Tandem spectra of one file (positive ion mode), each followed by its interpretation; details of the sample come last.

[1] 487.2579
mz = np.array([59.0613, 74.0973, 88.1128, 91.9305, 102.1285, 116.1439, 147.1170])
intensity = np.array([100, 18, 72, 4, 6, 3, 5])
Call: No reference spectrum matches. Ranked ion formulas (unconfirmed): C30H35N2O4+ 0.10. Small ions: 147.1170 C11H15+, 102.1285 C6H16N+, 88.1128 C5H14N+, 74.0973 C4H12N+, 59.0613 C2H7N2+. Eluted at 148 s.

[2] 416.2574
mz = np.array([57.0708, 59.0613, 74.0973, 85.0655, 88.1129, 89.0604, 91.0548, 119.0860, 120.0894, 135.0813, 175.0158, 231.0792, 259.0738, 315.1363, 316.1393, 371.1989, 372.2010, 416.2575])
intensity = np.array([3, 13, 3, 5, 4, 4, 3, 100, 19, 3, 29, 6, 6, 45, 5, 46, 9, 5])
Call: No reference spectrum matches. No confident formula. Small ions: 119.0860 C9H11+, 59.0613 C2H7N2+. Eluted at 158 s.

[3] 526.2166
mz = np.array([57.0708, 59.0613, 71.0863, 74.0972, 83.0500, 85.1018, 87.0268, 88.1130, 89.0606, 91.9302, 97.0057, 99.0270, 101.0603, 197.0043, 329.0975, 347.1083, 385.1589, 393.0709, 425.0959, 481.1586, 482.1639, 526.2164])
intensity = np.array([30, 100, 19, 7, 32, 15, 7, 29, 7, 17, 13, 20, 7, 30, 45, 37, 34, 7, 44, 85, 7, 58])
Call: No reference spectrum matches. No confident formula. Small ions: 89.0606 C4H9O2+, 88.1130 C5H14N+, 85.1018 C6H13+, 74.0972 C4H12N+, 71.0863 C5H11+, 59.0613 C2H7N2+, 57.0708 C4H9+. Eluted at 154 s.

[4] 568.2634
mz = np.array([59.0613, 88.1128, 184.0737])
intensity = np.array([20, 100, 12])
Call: Ion formula probably C26H44NNaO9P+. This ion alone may not settle the call. Eluted at 154 s.
Peak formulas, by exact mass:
  88.1128: C5H14N+

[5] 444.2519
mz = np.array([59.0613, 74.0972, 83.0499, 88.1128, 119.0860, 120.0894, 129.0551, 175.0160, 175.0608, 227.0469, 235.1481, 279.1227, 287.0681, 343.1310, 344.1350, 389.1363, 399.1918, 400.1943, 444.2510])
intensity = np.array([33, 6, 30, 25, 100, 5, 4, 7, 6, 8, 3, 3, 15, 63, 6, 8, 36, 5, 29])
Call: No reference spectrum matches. No confident formula. Small ions: 119.0860 C9H11+, 88.1128 C5H14N+, 74.0972 C4H12N+, 59.0613 C2H7N2+. Eluted at 152 s.

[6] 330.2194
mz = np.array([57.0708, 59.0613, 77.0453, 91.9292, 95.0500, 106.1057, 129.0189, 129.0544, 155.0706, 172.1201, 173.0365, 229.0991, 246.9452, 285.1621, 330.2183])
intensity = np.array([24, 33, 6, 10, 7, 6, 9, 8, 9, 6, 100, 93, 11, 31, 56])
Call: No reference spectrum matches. No confident formula. Neutral losses: C2H7N to 285.1621. Small ions: 59.0613 C2H7N2+, 57.0708 C4H9+. Eluted at 175 s.

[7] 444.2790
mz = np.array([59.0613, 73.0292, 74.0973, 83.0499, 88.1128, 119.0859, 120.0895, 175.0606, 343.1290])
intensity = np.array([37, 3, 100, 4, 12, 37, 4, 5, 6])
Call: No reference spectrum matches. No confident formula. Small ions: 119.0859 C9H11+, 88.1128 C5H14N+, 74.0973 C4H12N+, 59.0613 C2H7N2+. Eluted at 157 s.

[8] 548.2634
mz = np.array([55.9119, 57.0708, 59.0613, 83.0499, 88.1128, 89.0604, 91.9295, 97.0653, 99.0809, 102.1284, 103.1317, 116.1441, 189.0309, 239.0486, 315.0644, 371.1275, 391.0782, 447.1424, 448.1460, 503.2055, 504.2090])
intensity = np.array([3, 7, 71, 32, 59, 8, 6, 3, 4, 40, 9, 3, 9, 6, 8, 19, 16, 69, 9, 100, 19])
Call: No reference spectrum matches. No confident formula. Small ions: 102.1284 C6H16N+, 89.0604 C4H9O2+, 88.1128 C5H14N+, 59.0613 C2H7N2+, 57.0708 C4H9+. Eluted at 150 s.

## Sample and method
Sample origin: Homo sapiens
Mass spectrometer: Q-Exactive
Preparation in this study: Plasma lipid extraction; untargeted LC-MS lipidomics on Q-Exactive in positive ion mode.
Material: plasma
Clinical group: early-stage lung cancer
Method: positive mode LC-MS, Q-Exactive
Dataset: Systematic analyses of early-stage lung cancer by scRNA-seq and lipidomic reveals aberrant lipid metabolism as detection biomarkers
